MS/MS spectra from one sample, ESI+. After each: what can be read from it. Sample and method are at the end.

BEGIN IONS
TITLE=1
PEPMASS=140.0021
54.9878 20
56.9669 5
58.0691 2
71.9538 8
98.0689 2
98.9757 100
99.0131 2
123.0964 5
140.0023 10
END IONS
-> Reads as inorganic or metal-containing ion. RT 8 s.

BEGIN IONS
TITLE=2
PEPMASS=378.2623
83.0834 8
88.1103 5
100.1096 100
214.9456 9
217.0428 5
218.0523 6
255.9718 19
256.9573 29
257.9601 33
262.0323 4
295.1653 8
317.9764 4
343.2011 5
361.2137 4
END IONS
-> Tentative composition C22H36NO4+. A better scan would help confirm this. RT 15 s.

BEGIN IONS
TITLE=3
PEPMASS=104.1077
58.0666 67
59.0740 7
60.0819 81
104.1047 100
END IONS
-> Losses from the precursor: C2H6O to 58.0666. By mass alone: 60.0819 C3H10N+. RT 23 s.

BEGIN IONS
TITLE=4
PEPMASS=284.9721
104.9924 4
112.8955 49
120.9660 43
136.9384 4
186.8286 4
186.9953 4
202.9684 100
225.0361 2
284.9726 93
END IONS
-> Reads as inorganic or metal-containing ion. RT 24 s.

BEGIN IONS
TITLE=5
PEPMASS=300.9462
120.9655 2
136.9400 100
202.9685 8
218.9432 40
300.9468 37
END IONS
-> Reads as inorganic or metal-containing ion. RT 24 s.

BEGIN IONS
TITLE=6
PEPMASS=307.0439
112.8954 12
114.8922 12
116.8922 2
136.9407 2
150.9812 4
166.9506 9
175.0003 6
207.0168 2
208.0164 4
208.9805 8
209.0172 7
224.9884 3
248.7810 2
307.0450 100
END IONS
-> Reads as inorganic or metal-containing ion. RT 24 s.

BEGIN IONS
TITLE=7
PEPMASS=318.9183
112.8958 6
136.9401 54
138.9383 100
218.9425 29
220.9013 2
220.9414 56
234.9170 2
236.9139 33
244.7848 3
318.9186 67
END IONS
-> Reads as inorganic or metal-containing ion. RT 24 s.

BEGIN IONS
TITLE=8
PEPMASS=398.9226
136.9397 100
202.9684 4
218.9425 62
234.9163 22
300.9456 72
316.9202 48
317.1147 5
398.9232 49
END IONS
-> Reads as inorganic or metal-containing ion. RT 24 s.

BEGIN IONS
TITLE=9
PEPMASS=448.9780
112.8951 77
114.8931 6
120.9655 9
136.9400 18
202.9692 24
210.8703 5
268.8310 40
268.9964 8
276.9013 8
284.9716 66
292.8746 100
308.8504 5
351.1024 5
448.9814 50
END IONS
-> Reads as inorganic or metal-containing ion. RT 24 s.

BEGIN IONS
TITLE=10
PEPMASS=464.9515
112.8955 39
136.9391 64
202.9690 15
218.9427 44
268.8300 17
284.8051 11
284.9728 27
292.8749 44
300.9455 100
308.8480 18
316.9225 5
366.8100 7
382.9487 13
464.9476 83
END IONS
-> Reads as inorganic or metal-containing ion. RT 25 s.

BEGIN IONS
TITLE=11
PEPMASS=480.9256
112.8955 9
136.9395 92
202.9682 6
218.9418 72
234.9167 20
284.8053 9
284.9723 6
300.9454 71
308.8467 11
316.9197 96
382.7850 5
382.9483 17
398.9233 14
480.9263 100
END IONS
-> Reads as inorganic or metal-containing ion. RT 25 s.

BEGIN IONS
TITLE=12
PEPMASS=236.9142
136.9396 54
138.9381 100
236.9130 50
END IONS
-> Reads as inorganic or metal-containing ion. A better scan would help confirm this. RT 26 s.

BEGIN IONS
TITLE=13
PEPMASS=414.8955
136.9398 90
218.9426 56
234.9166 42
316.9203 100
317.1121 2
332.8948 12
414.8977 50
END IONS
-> Reads as inorganic or metal-containing ion. RT 26 s.

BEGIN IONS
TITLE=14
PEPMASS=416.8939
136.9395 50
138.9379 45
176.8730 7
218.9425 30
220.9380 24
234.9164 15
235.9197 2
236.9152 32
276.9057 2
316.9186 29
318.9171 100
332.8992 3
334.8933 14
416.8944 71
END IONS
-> Reads as inorganic or metal-containing ion. RT 26 s.

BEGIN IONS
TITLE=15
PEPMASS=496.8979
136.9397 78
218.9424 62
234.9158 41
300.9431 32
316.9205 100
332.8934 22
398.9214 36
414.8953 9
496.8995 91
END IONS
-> Reads as inorganic or metal-containing ion. RT 26 s.

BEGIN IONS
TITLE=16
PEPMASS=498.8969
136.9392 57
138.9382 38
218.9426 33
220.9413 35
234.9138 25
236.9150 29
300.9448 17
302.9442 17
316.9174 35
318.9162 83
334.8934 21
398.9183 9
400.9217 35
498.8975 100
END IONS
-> Reads as inorganic or metal-containing ion. RT 26 s.

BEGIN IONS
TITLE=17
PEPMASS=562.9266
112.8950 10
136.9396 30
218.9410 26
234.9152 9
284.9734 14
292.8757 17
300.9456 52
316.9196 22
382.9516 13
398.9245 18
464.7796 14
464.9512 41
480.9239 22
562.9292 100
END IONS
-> Reads as inorganic or metal-containing ion. RT 27 s.

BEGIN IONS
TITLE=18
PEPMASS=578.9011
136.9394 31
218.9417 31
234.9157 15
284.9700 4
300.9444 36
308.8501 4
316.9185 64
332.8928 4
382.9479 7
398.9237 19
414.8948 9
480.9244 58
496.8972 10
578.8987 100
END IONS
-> Reads as inorganic or metal-containing ion. RT 27 s.

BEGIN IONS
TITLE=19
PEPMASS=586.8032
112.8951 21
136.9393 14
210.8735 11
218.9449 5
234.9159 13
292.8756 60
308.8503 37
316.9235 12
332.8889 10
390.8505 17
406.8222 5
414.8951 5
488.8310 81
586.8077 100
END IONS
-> Reads as inorganic or metal-containing ion. RT 27 s.

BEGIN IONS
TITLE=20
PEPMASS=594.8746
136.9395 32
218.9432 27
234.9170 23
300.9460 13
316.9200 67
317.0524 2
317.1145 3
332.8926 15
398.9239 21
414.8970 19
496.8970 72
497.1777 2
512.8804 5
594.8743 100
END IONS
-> Reads as inorganic or metal-containing ion. RT 27 s.

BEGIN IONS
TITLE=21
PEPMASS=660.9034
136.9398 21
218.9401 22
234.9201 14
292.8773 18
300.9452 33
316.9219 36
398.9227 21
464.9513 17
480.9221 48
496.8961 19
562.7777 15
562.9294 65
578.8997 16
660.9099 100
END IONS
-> Reads as inorganic or metal-containing ion. RT 27 s.

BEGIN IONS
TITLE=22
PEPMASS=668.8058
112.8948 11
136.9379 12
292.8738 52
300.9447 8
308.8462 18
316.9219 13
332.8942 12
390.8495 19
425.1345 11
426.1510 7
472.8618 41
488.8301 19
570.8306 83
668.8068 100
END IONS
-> Reads as inorganic or metal-containing ion. RT 27 s.

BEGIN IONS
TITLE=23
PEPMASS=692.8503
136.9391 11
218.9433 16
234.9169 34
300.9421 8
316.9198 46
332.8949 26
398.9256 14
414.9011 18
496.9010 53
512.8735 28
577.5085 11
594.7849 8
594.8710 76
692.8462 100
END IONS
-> Reads as inorganic or metal-containing ion. RT 28 s.

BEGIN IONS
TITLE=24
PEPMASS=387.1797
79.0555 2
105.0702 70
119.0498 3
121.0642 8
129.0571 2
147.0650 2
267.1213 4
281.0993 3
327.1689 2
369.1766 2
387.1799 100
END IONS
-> Fragment formulas: 267.1213 C14H19O5+, 121.0642 C8H9O+, 105.0702 C8H9+. C22H27O6+; most likely C22H26O6 as [M+H]+. No structure assigned. RT 29 s.
Structure candidates for C22H26O6 [M+H]+, most likely first: Cc1ccc(C2OC3COC(c4ccc(C)cc4)OC3C(C(O)CO)O2)cc1: 0.51; Cc1ccc(C2OCC(C3OC(c4ccc(C)cc4)OC3C(O)CO)O2)cc1: 0.05; Cc1ccc(C2OCC(C(O)C(O)C3COC(c4ccc(C)cc4)O3)O2)cc1: 0.04; other: 0.40

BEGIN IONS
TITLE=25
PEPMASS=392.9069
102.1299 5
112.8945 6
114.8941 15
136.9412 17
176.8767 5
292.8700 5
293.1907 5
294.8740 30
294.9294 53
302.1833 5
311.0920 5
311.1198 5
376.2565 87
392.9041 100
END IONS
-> Reads as inorganic or metal-containing ion. RT 29 s.

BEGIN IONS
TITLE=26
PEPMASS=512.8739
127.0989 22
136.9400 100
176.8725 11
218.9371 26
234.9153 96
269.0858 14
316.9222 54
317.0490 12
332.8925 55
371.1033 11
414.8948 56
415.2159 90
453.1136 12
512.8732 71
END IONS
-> Reads as inorganic or metal-containing ion. A better scan would help confirm this. RT 30 s.

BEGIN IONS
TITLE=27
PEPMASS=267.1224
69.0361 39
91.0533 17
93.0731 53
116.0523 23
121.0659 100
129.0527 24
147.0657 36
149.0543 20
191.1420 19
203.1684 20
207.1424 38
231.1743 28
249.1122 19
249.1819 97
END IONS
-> Losses from the precursor: H2O to 249.1122, C6H10O4 to 121.0659. RT 33 s.

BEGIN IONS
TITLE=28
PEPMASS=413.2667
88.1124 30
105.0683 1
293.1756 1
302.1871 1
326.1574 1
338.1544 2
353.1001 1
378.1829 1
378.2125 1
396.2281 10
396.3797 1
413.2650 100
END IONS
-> Tentative composition C24H38NaO4+. This ion alone may not settle the call. RT 34 s.

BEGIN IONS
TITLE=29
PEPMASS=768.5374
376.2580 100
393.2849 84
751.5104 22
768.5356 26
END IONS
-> Tentatively CC(C)(C)C(=O)Nc1cc(NC(=O)C(C)(C)C)cc(NC(=O)C(C)(C)C)c1 (C21H33N3O3, [2M+NH4]+). This ion alone may not settle the call. RT 35 s.

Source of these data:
Organism or sample type: Mus musculus
Run details: strain: C57BL/6; material: dorsal root ganglia; treatment: control diet; time: 16 weeks of age
Dataset: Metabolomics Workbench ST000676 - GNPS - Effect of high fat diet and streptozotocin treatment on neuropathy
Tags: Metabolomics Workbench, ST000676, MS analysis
